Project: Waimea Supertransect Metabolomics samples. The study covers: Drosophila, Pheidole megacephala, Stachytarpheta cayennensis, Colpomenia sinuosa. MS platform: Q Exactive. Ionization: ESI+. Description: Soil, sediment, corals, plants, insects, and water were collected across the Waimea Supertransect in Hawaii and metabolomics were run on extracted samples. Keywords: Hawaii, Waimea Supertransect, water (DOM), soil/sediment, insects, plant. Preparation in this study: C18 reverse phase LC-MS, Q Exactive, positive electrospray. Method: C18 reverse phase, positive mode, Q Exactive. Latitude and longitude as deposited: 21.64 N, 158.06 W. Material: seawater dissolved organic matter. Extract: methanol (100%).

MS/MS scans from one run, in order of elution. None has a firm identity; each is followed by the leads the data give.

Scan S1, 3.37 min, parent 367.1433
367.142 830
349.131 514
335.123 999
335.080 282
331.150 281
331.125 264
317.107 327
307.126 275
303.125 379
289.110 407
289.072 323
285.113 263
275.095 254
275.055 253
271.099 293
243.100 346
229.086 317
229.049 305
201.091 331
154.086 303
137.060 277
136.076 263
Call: No annotation.

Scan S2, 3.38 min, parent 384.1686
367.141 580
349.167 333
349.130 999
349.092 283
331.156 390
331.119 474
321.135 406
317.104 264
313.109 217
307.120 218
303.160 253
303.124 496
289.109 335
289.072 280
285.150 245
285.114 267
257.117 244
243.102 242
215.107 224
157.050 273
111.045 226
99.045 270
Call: By mass alone: 99.045 C5H7O2+.

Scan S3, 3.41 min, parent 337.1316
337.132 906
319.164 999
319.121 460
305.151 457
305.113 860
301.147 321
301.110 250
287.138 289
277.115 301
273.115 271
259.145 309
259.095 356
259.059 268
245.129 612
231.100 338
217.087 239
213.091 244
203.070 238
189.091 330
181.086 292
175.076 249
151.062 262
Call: Neutral losses: H2O to 319.121.
